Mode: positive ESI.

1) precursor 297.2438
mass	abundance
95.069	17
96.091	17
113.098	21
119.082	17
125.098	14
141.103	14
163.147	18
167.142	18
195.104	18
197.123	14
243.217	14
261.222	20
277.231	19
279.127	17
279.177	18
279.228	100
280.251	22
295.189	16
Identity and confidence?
Ion formula probably C18H33O3+. A better scan would help confirm this. Some main peaks are unassigned, so the spectrum may be mixed. It comes off at 562 s.

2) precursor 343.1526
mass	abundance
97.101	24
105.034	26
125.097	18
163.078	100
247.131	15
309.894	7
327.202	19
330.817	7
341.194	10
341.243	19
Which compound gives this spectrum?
The ion is C20H23O5+. A better scan would help confirm this. Some main peaks are unassigned, so the spectrum may be mixed. It comes off at 562 s.

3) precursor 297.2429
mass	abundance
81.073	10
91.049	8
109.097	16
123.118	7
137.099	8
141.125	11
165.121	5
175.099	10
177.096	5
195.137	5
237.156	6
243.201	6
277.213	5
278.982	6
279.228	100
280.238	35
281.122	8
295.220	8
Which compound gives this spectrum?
The ion is C18H33O3+. A better scan would help confirm this. Some main peaks are unassigned, so the spectrum may be mixed. It comes off at 563 s.

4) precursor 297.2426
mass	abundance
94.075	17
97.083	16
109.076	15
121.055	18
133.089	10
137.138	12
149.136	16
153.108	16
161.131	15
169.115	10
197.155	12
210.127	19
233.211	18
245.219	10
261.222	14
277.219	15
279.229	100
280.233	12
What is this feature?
Likely formula C18H32O3 ([M+H]+, ion C18H33O3+). It comes off at 564 s.

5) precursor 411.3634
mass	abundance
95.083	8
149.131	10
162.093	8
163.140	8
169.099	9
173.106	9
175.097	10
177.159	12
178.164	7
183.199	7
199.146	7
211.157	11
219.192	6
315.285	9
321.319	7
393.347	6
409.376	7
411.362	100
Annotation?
Ion formula probably C29H47O+. A better scan would help confirm this. It comes off at 576 s.

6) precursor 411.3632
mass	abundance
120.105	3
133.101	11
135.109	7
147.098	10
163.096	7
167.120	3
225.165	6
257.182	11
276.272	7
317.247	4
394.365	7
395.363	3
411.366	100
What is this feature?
Ion formula probably C29H47O+. A better scan would help confirm this. It comes off at 577 s.

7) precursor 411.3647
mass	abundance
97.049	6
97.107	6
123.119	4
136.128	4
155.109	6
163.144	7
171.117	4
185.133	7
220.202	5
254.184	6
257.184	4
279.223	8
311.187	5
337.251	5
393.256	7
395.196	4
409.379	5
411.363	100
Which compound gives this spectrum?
Ion formula probably C29H47O+. A better scan would help confirm this. It comes off at 578 s.

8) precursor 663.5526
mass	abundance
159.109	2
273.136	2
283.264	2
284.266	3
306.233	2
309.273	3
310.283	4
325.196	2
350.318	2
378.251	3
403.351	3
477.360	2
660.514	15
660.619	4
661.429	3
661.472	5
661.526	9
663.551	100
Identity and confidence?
Not annotated. It comes off at 582 s.

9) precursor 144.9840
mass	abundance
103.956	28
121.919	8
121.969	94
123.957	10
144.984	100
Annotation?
The ion is C5H2N2NaS+. A better scan would help confirm this. It comes off at 590 s.

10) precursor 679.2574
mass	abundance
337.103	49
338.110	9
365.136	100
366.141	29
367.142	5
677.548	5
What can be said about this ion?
No confident match or formula. It comes off at 595 s.

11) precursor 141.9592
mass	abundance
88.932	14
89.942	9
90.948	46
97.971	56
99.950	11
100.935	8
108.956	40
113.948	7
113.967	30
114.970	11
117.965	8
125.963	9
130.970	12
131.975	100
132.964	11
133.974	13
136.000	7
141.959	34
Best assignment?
Likely inorganic or metal-containing ion. (p = 0.80). It comes off at 599 s.

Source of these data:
Source given for the study: environmental samples
MS platform: maXis
Study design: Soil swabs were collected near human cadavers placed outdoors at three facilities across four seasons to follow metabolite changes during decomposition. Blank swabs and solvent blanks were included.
Setting: semi-arid steppe facility
Treatment: cadaver decomposition
Method: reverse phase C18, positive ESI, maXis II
Material: soil swab near human cadaver
Project: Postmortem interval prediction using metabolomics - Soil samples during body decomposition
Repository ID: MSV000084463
